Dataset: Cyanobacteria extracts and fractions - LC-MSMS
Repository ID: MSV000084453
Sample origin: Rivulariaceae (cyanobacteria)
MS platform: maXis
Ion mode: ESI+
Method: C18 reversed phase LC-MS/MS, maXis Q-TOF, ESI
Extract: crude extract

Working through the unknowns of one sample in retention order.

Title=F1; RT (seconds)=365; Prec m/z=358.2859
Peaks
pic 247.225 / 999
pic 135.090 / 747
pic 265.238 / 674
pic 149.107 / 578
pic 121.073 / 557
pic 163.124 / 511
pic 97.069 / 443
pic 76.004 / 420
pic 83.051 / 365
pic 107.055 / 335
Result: No confident formula. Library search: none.

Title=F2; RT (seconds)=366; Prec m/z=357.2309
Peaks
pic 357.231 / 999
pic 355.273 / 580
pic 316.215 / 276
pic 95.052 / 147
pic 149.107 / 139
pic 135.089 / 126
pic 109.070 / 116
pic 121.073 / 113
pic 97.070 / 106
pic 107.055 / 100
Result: Small ions: 149.107 C9H13N2+. No confident formula. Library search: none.

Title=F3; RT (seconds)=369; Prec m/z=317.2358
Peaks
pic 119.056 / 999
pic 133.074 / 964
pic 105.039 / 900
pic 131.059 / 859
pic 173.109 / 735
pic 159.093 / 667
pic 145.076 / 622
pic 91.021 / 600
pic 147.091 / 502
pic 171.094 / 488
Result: No confident formula. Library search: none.

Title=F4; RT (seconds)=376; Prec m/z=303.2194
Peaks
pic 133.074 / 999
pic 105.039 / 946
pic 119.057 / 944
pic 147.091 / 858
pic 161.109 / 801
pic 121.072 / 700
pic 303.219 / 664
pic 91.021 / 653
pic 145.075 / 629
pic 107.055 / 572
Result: No confident formula. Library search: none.

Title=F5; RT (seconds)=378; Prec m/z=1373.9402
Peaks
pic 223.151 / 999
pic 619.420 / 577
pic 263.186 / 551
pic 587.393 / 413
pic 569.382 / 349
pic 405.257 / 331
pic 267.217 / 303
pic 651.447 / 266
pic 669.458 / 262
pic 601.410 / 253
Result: Peaks explained: 405.257 C31H33+, 263.186 C13H27O5+. Likely Symplocolide A, COC1CC(O)CC(=O)OC(C(C)C(O)C(C)CCC2CC(OC)CC(C)O2)C(C)C(O)CC(O)C(C)C(OC)CC2CC=CC(CC(OC)CC(O)CC(=O)OC(C(C)C(O)C(C)CCC3CC(OC)CC(C)O3)C(C)C(O)CC(O)C(C)C(OC)CC3CC=CC(C1)O3)O2 (C74H132O22, [M+H]+). Much of the strong signal is not assigned to this ion.

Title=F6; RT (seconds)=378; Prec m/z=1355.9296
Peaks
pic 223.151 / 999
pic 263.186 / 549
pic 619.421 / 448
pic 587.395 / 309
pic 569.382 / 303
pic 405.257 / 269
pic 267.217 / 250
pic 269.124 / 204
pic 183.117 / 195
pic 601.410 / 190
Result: Main product ions: 405.257 C31H33+, 269.124 C10H21O8+, 263.186 C13H27O5+, 183.117 C14H15+. The ion is C74H131O21+. Much of the strong signal is not assigned to this ion.

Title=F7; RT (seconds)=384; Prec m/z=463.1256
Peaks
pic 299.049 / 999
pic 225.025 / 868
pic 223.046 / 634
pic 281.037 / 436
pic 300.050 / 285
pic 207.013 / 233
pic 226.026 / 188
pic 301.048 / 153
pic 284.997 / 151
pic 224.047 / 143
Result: Ion formula probably C22H23O11+. This ion alone may not settle the call.

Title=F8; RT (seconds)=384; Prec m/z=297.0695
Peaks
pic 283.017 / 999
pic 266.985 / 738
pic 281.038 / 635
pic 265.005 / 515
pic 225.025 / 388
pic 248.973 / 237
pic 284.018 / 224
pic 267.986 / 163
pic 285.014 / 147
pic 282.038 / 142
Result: Likely metal adduct ion. (p = 0.70)

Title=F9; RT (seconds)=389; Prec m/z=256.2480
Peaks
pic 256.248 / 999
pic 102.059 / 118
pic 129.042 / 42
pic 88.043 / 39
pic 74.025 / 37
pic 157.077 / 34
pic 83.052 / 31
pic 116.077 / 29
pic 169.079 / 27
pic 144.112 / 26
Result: No confident formula. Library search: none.

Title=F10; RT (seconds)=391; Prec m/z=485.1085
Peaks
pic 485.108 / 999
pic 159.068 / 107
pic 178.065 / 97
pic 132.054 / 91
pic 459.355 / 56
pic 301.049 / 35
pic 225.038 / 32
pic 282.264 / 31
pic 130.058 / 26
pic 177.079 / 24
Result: Ion formula probably C22H22NaO11+. A better scan would help confirm this.

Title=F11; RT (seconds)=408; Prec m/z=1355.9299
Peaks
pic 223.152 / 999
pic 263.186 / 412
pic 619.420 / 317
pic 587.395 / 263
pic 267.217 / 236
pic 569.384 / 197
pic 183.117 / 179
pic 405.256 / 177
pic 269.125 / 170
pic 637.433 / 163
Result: Fragments: 263.186 C13H27O5+, 183.117 C14H15+. The ion is C74H131O21+. Much of the strong signal is not assigned to this ion.

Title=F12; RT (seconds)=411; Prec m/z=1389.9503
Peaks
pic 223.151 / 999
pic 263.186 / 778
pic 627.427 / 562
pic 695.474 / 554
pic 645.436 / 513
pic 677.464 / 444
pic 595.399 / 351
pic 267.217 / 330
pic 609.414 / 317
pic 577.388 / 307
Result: The ion is C78H133O20+. Much of the strong signal is not assigned to this ion.

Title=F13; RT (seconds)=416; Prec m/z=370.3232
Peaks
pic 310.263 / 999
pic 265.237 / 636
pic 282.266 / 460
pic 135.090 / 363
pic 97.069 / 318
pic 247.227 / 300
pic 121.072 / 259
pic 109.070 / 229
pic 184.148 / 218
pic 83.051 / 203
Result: No confident formula. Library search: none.

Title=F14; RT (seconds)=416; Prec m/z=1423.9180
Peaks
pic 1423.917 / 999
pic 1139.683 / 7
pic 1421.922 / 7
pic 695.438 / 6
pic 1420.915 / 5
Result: Ion formula probably C75H132NaO23+. This ion alone may not settle the call.

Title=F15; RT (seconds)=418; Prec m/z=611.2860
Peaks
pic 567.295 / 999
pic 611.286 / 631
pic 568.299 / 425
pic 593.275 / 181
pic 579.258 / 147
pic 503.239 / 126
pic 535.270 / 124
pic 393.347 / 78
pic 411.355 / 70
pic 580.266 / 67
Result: Ion C35H39N4O6+, likely [M+H]+ of C35H38N4O6; structure open. Likely class: Tetrapyrroles and derivatives. (p = 0.86).
Candidates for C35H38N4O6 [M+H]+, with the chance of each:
- CCC1c2cc3[nH]c4c(c3C)C(=O)C(C(=O)O)c4c3nc(cc4[nH]c(cc(n2)C1C)c(C(C)=O)c4C)C(C)C3CCC(=O)OC 0.23
- something else 0.77

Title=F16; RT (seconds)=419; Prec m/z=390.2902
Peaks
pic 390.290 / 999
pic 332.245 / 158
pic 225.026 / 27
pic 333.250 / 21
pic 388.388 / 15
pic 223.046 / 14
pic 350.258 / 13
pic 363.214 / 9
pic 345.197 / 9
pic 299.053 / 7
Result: Candidate ion formulas, none certain: C20H40NO6+ (score 0.10, explains 37%). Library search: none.

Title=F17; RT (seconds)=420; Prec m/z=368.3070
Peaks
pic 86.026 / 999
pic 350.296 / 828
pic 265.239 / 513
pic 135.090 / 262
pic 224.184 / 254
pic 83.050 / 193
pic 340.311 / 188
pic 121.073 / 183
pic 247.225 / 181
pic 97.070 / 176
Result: Precursor loses CO to 340.311. Small ions: 83.050 C5H7O+. No confident formula. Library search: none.

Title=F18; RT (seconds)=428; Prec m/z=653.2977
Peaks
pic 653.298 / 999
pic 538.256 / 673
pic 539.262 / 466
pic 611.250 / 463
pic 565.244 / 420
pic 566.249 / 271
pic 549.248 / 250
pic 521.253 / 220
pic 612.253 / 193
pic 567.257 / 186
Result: Precursor loses C5H8O4 to 521.253. Ion C37H41N4O7+, likely [M+H]+ of C37H40N4O7; structure open. (p = 0.83)

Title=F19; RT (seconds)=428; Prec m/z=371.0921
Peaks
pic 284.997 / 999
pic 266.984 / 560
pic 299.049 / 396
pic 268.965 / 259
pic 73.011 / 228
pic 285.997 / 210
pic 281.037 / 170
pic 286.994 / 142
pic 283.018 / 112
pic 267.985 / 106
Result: Reads as iron adduct ion (FeC14H23N2O6+). A better scan would help confirm this. (p = 0.64)

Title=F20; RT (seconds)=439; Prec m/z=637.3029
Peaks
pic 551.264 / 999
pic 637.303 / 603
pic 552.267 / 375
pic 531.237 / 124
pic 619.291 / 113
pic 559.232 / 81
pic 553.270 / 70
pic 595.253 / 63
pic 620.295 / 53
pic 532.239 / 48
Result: No confident formula. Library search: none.

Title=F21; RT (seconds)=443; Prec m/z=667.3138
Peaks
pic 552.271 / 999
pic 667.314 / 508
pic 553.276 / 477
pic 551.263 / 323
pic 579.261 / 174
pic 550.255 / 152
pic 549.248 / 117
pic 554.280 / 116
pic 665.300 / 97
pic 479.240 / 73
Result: Main product ions: 579.261 C34H35N4O5+, 551.263 C33H35N4O4+. Ion C38H43N4O7+, likely [M+H]+ of C38H42N4O7; structure open. (p = 0.81)

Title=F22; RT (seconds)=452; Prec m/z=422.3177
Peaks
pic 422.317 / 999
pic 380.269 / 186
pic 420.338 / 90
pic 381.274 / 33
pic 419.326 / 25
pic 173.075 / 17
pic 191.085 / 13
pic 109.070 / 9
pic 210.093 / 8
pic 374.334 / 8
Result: Precursor loses C3H6 to 380.269. Ion formula probably C27H40N3O+. A better scan would help confirm this. (p = 0.77)

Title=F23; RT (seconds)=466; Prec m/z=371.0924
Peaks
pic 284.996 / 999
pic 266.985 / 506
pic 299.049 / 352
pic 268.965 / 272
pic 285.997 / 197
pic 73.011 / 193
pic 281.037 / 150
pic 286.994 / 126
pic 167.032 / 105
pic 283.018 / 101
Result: Reads as iron adduct ion (FeC14H23N2O6+). A better scan would help confirm this. (p = 0.72)

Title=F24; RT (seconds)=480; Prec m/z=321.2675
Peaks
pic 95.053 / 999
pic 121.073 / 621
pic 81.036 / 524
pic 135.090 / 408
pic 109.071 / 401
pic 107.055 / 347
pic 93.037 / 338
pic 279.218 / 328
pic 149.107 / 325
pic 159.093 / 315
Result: Precursor loses C3H6 to 279.218. No confident formula. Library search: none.

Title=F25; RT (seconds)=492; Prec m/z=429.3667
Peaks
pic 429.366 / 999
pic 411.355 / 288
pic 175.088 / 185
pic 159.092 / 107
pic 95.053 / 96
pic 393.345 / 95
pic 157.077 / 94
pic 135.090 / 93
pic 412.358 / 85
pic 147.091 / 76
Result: Small ions: 147.091 C9H11N2+. No confident formula. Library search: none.

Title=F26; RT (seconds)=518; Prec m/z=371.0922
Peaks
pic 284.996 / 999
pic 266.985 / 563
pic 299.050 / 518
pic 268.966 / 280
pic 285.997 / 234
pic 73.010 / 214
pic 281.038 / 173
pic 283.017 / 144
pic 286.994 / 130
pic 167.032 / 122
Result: Reads as iron adduct ion (FeC14H23N2O6+). A better scan would help confirm this. (p = 0.67)

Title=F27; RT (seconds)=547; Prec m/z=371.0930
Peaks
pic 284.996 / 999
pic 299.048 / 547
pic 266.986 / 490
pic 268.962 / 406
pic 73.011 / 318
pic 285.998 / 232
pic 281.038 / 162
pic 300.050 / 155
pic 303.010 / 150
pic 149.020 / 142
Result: Reads as iron adduct ion (FeC14H23N2O6+). A better scan would help confirm this. (p = 0.73)

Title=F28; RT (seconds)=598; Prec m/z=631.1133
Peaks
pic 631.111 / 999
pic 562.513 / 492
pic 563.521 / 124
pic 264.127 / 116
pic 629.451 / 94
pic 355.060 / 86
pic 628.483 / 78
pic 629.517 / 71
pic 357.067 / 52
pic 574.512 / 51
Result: Likely inorganic or metal-containing ion. A better scan would help confirm this. (p = 0.75)

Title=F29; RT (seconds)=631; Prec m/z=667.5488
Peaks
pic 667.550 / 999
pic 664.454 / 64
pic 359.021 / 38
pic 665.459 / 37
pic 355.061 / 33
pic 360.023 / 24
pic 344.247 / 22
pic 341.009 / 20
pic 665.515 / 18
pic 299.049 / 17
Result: Likely inorganic or metal-containing ion. A better scan would help confirm this. (p = 0.68)

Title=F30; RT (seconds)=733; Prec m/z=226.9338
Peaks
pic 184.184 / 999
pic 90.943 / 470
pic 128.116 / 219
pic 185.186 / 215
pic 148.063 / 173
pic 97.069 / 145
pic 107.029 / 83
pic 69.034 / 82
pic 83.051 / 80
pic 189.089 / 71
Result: Likely inorganic or metal-containing ion. A better scan would help confirm this. (p = 0.76)

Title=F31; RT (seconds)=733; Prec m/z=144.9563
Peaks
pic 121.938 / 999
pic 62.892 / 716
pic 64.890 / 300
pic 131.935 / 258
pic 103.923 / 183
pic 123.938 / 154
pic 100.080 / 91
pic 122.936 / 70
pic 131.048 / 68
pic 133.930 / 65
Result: Likely inorganic or metal-containing ion. (p = 0.80)

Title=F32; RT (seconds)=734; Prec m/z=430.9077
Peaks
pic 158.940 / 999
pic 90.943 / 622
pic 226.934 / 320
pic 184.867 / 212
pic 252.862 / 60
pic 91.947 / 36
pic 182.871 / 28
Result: Likely inorganic or metal-containing ion. (p = 0.80)

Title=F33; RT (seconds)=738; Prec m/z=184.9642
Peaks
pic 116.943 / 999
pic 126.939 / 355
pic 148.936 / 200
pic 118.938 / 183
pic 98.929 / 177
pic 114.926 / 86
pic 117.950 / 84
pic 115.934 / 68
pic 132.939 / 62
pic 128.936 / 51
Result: Likely inorganic or metal-containing ion. (p = 0.80)

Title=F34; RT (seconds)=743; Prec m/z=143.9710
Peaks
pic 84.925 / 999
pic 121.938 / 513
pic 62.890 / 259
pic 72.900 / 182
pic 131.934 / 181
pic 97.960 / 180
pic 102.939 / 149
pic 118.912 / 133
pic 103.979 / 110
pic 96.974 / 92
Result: Likely inorganic or metal-containing ion. (p = 0.80)

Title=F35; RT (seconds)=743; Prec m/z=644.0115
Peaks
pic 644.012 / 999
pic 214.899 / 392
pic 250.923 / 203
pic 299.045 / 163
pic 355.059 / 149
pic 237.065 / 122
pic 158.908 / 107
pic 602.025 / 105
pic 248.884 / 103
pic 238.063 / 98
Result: Likely inorganic or metal-containing ion. A better scan would help confirm this. (p = 0.78)

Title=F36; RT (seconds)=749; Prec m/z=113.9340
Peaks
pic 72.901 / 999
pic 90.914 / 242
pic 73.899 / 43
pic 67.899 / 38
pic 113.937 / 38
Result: Likely inorganic or metal-containing ion. (p = 0.80)
